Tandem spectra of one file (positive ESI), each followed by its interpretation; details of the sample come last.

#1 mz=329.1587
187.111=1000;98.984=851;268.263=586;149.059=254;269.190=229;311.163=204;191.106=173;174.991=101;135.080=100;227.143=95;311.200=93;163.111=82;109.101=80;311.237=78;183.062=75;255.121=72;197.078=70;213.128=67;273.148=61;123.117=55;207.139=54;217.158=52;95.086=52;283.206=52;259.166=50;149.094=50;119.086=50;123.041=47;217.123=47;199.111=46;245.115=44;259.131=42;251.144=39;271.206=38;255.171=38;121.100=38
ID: Tentative composition C16H25O7+. The call may need more than this one scan. Retention time: 18.1 min.

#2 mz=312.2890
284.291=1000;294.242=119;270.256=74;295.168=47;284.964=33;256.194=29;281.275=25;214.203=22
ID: Tentative composition C19H38NO2+. Retention time: 18.2 min.

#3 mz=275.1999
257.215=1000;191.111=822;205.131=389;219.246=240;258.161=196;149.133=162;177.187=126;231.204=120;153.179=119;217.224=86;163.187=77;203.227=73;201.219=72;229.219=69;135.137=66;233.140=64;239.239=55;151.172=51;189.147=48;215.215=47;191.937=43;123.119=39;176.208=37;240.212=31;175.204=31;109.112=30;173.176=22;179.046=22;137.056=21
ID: Tentative composition C18H27O2+. Some main peaks are unassigned, so the spectrum may be mixed. Retention time: 18.2 min.

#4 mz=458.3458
103.039=1000 = C4H7O3+;165.090=382 = C10H13O2+;121.065=274 = C8H9O+;133.086=157;315.179=150 = C16H27O6+;277.216=133;209.117=104 = C12H17O3+;329.159=81;233.189=71 = C16H25O+;291.231=61;147.080=51 = C10H11O+;247.205=41 = C17H27O+;235.117=35;147.065=34;177.112=23
ID: [M+NH4]+ of C25H44O6; a weak lead is CCCCCCC(C)(C)c1ccc(OCCOCCOCCOCCOCCO)cc1 or something close to it. Class: Benzene and substituted derivatives. Retention time: 18.3 min.
Ranked candidates for C25H44O6 [M+NH4]+: CCCCCCC(C)(C)c1ccc(OCCOCCOCCOCCOCCO)cc1 (0.22) | CCCCCCCCCc1ccc(OCCOCCOCCOCCOCCO)cc1 (0.16) | something else (0.62)

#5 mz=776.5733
133.086=1000 = C6H13O3+;177.112=246 = C8H17O4+;117.091=155 = C6H13O2+;97.101=57 = C7H13+;131.070=56 = C6H11O3+;184.073=47;111.117=45 = C8H15+;175.096=36;591.532=34;257.247=32;169.195=29;221.137=29;113.132=28;99.117=23;115.075=21
ID: [M+NH4]+ of C38H78O14; a weak lead is CCCCCCCCCCCCOCCOCCOCCOCCOCCOCCOCCOCCOCCOCCOCCOCCOCCO or something close to it. Class: Organooxygen compounds. Retention time: 18.3 min.
Ranked candidates for C38H78O14 [M+NH4]+: CCCCCCCCCCCCOCCOCCOCCOCCOCCOCCOCCOCCOCCOCCOCCOCCOCCO (0.34) | something else (0.66)

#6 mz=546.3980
133.086=1000;291.231=710 = C19H31O2+;103.039=609 = C4H7O3+;165.090=499 = C10H13O2+;121.065=327 = C8H9O+;177.112=306;403.231=305 = C20H35O8+;247.205=298 = C17H27O+;209.117=297 = C12H17O3+;277.215=144 = C18H29O2+;529.372=136 = C29H53O8+ (loss of NH3);147.080=117 = C10H11O+;335.257=112;149.096=72 = C10H13O+;315.179=62 = C16H27O6+;485.203=59;235.117=58 = C10H19O6+;233.189=57 = C16H25O+;191.106=56 = C12H15O2+;167.979=55;359.206=53 = C18H31O7+;273.221=48 = C19H29O+;221.138=46;417.212=46;147.065=46 = C6H11O4+;460.374=44;131.070=39;163.111=38;193.122=36;167.106=32;211.133=27;271.153=27;253.143=26;459.245=25;185.990=24;317.247=23
ID: [M+NH4]+ of C29H52O8; a weak lead is CCCCCCCCCc1ccc(OCCOCCOCCOCCOCCOCCOCCO)cc1 or something close to it. Retention time: 18.4 min.
Ranked candidates for C29H52O8 [M+NH4]+: CCCCCCCCCc1ccc(OCCOCCOCCOCCOCCOCCOCCO)cc1 (0.11) | CCCCCCC(C)(C)c1ccc(OCCOCCOCCOCCOCCOCCOCCO)cc1 (0.11) | something else (0.78)

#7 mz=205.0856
177.127=1000;135.080=956 = C9H11O+ (loss of C3H2O2);177.090=665 = C11H13O2+ (loss of CO);205.088=660 = C12H13O3+ (precursor);149.132=432;135.116=404;121.101=328 = C9H13+ (loss of C3O3);163.111=294;149.096=245 = C10H13O+ (loss of C2O2);149.059=245 = C9H9O2+ (loss of C3H4O);187.111=239;107.085=196 = C8H11+ (loss of C4H2O3);159.080=174 = C11H11O+ (loss of CH2O2);163.148=167;163.075=158 = C10H11O2+ (loss of C2H2O);109.101=147;159.116=128;123.117=115;107.049=112 = C7H7O+ (loss of C5H6O2);135.044=92 = C8H7O2+ (loss of C4H6O);187.147=91;93.070=76 = C7H9+;95.085=75;145.100=74;121.065=57 = C8H9O+ (loss of C4H4O2);177.055=54 = C10H9O3+ (loss of C2H4);187.074=52 = C12H11O2+ (loss of H2O);131.085=51 = C10H11+ (loss of C2H2O3);162.928=50;177.162=47
ID: Composition C12H13O3+; not identified further. Retention time: 18.6 min.

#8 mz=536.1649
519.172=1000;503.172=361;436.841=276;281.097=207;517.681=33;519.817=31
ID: Reads as siloxane background ion. A better scan would help confirm this. Retention time: 18.6 min.

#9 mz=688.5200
133.086=1000 = C6H13O3+;177.112=265 = C8H17O4+;117.091=126 = C6H13O2+;184.073=51;131.070=43 = C6H11O3+;97.101=42 = C7H13+;257.247=41 = C16H33O2+;111.117=33;175.096=27;221.138=27;169.195=26;99.117=25;113.132=22
ID: [M+NH4]+ of C34H70O12; a weak lead is CCCCCCCCCCCCOCCOCCOCCOCCOCCOCCOCCOCCOCCOCCOCCO or something close to it. Class: Organooxygen compounds. Retention time: 18.6 min.
Ranked candidates for C34H70O12 [M+NH4]+: CCCCCCCCCCCCOCCOCCOCCOCCOCCOCCOCCOCCOCCOCCOCCO (0.40) | something else (0.60)

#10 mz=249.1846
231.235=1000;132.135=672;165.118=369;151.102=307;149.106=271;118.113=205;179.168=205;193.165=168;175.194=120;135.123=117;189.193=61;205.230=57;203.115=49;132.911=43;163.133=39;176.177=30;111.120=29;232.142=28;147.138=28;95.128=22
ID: Composition C16H25O2+; not identified further. A better scan would help confirm this. Some main peaks are unassigned, so the spectrum may be mixed. Retention time: 18.7 min.

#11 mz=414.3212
342.242=1000;103.075=855 = C5H11O2+;121.064=832 = C8H9O+;165.090=642 = C10H13O2+;285.168=549 = C15H25O5+;344.976=512;246.185=352;271.154=304 = C14H23O5+;135.080=228 = C9H11O+;209.117=226 = C12H17O3+;95.086=226 = C7H11+;91.054=223 = C7H7+;93.070=221 = C7H9+;133.085=207;123.116=191 = C9H15+;277.213=185;310.254=178 = C22H32N+;109.101=168 = C8H13+;325.274=157 = C20H37O3+ (loss of C3H7NO2);147.102=151 = C7H15O3+;265.181=143;105.069=142 = C8H9+;131.085=140 = C10H11+;119.086=139 = C9H11+;107.085=134 = C8H11+;103.039=131 = C4H7O3+;117.069=107 = C9H9+;301.141=107;132.089=101;195.138=86 = C12H19O2+;121.894=84;200.164=84 = C11H22NO2+;123.080=81 = C8H11O+;145.097=81;267.833=71;111.116=69 = C8H15+
ID: Composition C23H44NO5+; not identified further. Retention time: 18.8 min.

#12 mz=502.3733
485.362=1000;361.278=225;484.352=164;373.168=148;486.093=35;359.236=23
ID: Composition C27H52NO7+; not identified further. A better scan would help confirm this. Some main peaks are unassigned, so the spectrum may be mixed. Retention time: 18.8 min.

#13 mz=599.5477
487.509=1000;460.512=597;543.279=234;486.524=114;461.456=69 = C29H57N4+;488.524=65;544.291=63;581.465=57;582.471=53;348.346=49;539.412=28;140.129=26;553.381=26;541.409=23
ID: Ion C35H67N8+, likely [M+H]+ of C35H66N8; structure open. A better scan would help confirm this. Retention time: 18.9 min.
Ranked candidates for C35H66N8 [M+H]+: CC(C)(C)CC(C)(C)Nc1nc2nc(n1)N(C1CC(C)(C)NC(C)(C)C1)CCCCCCN2C1CC(C)(C)NC(C)(C)C1 (0.18) | Cc1nc(NC2CCCCC2)nc(N(CCCCCCN(C)C2CC(C)(C)NC(C)(C)C2)C2CC(C)(C)NC(C)(C)C2)n1 (0.04) | something else (0.78)

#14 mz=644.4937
133.086=1000 = C6H13O3+;177.112=268 = C8H17O4+;117.091=139 = C6H13O2+;97.101=46 = C7H13+;131.070=45 = C6H11O3+;111.117=38;257.247=34;169.195=31;221.138=27;113.132=26;99.117=26;175.096=21
ID: [M+NH4]+ of C32H66O11; a weak lead is CCCCCCCCCCCCOCCOCCOCCOCCOCCOCCOCCOCCOCCOCCO or something close to it. Class: Organooxygen compounds. Retention time: 19.0 min.
Ranked candidates for C32H66O11 [M+NH4]+: CCCCCCCCCCCCOCCOCCOCCOCCOCCOCCOCCOCCOCCOCCO (0.40) | something else (0.60)

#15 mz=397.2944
121.065=1000 = C8H9O+;165.090=712 = C10H13O2+;271.153=440 = C14H23O5+;133.086=418;109.101=252 = C8H13+;209.117=179 = C12H17O3+;247.205=172 = C17H27O+;151.148=133 = C11H19+;291.231=132 = C19H31O2+;397.292=130 = C23H41O5+ (precursor);149.059=121 = C9H9O2+;147.080=104 = C10H11O+;123.117=96 = C9H15+;95.085=77 = C7H11+;183.101=67 = C10H15O3+;177.112=56;137.132=52 = C10H17+;191.179=52 = C14H23+;227.127=50 = C12H19O4+;149.096=47 = C10H13O+;219.138=45;93.070=43 = C7H9+;135.080=39;97.101=39;191.106=38;333.315=36;177.090=36;163.111=34;149.132=34;233.153=32;275.164=31;111.117=30;379.225=27;247.168=24;255.137=24;368.354=23
ID: [M+H]+ of C23H40O5; a weak lead is nonoxynol 4, CCCCCCCCCc1ccc(OCCOCCOCCOCCO)cc1 or something close to it. Retention time: 19.0 min.

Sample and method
Organism or sample type: Homo sapiens
Instrument: LTQ Orbitrap Velos
Study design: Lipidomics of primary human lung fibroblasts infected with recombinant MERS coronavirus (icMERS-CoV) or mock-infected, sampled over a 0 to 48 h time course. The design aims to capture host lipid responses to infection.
Treatment: mock infection (control)
Time: 36 h
Material: primary lung fibroblasts
Method: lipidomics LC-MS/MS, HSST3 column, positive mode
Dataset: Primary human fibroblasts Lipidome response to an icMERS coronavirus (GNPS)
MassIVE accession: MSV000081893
